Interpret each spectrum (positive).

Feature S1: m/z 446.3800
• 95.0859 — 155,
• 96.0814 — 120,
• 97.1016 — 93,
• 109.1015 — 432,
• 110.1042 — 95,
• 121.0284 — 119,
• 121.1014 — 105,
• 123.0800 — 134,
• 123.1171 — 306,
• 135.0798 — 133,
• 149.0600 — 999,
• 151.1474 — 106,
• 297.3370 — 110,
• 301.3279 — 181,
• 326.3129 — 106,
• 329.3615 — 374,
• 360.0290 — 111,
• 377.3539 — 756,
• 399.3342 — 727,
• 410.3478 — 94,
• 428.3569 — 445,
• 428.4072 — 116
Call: By mass alone: 123.1171 C9H15+, 121.1014 C9H13+, 109.1015 C8H13+, 97.1016 C7H13+, 96.0814 C6H10N+, 95.0859 C7H11+. RT = 29.6 min

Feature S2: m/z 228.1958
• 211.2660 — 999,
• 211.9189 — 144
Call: The ion is C13H26NO2+. Some main peaks are unassigned, so the spectrum may be mixed. RT = 29.2 min

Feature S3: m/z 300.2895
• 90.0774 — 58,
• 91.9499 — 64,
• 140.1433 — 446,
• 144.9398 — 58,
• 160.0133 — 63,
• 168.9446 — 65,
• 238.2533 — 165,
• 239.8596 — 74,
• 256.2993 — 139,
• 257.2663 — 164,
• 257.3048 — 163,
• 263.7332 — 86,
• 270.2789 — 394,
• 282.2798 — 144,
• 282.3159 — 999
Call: Ion formula probably C18H38NO2+. RT = 29.3 min

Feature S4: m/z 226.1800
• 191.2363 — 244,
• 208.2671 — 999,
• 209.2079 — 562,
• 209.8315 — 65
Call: The ion is C13H24NO2+. This scan alone may not settle the call. Some main peaks are unassigned, so the spectrum may be mixed. RT = 29.3 min

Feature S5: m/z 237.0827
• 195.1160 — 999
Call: Likely calcium adduct ion: CaC8H21O3S+. This scan alone may not settle the call. RT = 29.5 min

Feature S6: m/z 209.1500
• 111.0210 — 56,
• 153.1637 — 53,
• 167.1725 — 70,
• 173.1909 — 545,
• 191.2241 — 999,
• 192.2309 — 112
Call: By mass alone: 153.1637 C11H21+. RT = 29.5 min

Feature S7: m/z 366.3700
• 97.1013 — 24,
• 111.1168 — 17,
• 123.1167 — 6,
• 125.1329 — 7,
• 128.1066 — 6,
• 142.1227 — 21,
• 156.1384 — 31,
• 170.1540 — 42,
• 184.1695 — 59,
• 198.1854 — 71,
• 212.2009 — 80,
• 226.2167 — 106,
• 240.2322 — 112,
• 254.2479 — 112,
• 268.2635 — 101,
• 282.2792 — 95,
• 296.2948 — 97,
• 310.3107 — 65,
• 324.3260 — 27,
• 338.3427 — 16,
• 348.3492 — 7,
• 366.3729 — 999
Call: A weak lead: FA 18:1 amide of hexylamine, C24H47NO, [M+H]+. RT = 29.7 min.
Annotated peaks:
97.1013 C7H13+
111.1168 C8H15+
123.1167 C9H15+
125.1329 C9H17+
128.1066 C7H14NO+
142.1227 C8H16NO+
156.1384 C9H18NO+
170.1540 C10H20NO+
184.1695 C11H22NO+
198.1854 C12H24NO+
212.2009 C13H26NO+
226.2167 C14H28NO+
240.2322 C15H30NO+
254.2479 C16H32NO+
268.2635 C17H34NO+ (C7H14 lost)
282.2792 C18H36NO+ (C6H12 lost)
296.2948 C19H38NO+ (C5H10 lost)
310.3107 C20H40NO+ (C4H8 lost)
324.3260 C21H42NO+ (C3H6 lost)
338.3427 C22H44NO+ (C2H4 lost)
366.3729 precursor

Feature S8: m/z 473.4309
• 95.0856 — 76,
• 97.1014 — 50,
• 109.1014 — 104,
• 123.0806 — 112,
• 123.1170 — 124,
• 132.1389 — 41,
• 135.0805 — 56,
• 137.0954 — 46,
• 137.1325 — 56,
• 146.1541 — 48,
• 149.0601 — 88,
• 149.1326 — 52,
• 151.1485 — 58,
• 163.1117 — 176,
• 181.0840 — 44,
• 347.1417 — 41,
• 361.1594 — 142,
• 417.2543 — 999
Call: By mass alone: 151.1485 C11H19+, 149.1326 C11H17+, 137.1325 C10H17+, 123.1170 C9H15+, 109.1014 C8H13+, 97.1014 C7H13+, 95.0856 C7H11+. RT = 29.3 min

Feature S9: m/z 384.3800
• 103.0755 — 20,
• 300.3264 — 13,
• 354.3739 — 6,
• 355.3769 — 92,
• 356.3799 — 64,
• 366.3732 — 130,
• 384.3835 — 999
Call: Ion formula probably C24H50NO2+. RT = 29.8 min

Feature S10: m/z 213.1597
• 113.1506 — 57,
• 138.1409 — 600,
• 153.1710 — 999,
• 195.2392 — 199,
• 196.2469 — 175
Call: Ion formula probably C11H21N2O2+. Some main peaks are unassigned, so the spectrum may be mixed. RT = 29.2 min

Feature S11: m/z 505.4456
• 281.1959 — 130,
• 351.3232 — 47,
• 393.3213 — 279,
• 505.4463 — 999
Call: Candidate ion formulas, none certain: C29H61O6+ 0.46. RT = 29.7 min

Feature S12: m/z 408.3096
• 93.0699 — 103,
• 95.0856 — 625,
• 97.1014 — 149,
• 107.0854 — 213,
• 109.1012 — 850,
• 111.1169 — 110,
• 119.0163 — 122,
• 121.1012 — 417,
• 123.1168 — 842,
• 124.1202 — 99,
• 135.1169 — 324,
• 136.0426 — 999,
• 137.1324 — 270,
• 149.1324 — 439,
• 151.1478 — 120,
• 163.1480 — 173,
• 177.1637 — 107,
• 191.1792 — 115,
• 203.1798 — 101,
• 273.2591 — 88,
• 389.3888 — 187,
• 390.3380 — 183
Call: Ion formula probably C24H42NO4+. This scan alone may not settle the call. RT = 29.3 min.
Structure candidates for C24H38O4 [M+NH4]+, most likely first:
Dioctyl Phthalate, CCCCCCCCOC(=O)c1ccccc1C(=O)OCCCCCCCC 15%
something else 85%
Annotated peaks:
93.0699 C7H9+
95.0856 C7H11+
97.1014 C7H13+
107.0854 C8H11+
109.1012 C8H13+
111.1169 C8H15+
121.1012 C9H13+
123.1168 C9H15+
135.1169 C10H15+
137.1324 C10H17+
149.1324 C11H17+
151.1478 C11H19+
163.1480 C12H19+
177.1637 C13H21+
191.1792 C14H23+
203.1798 C15H23+
273.2591 C20H33+

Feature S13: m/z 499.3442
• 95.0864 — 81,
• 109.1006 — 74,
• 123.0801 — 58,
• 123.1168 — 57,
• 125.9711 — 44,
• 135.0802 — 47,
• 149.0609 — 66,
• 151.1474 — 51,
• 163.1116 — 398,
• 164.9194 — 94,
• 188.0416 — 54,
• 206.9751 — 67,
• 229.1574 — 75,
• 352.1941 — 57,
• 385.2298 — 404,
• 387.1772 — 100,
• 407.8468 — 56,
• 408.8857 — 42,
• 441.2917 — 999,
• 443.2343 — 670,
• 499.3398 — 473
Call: By mass alone: 123.1168 C9H15+, 109.1006 C8H13+, 95.0864 C7H11+. RT = 29.2 min

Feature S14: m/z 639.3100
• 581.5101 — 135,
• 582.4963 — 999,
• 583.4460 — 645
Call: Ion formula probably C44H39N4O+. This scan alone may not settle the call. Some main peaks are unassigned, so the spectrum may be mixed. RT = 29.4 min

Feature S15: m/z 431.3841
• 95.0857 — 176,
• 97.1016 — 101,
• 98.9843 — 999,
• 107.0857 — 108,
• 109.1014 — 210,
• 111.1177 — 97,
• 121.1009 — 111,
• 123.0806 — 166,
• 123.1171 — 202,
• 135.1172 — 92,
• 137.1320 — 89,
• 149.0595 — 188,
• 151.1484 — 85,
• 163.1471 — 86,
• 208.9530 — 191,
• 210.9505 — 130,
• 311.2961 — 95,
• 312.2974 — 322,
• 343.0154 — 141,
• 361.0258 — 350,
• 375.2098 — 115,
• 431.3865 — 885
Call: By mass alone: 151.1484 C11H19+, 137.1320 C10H17+, 135.1172 C10H15+, 123.1171 C9H15+, 121.1009 C9H13+, 111.1177 C8H15+, 109.1014 C8H13+, 107.0857 C8H11+, 97.1016 C7H13+, 95.0857 C7H11+. RT = 29.2 min

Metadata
Sample origin: Homo sapiens
Instrument: LTQ Orbitrap Velos
Treatment: mock infection
Time: 24 h
Method: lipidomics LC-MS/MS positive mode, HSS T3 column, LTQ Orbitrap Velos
Material: primary human airway epithelial cells
Title: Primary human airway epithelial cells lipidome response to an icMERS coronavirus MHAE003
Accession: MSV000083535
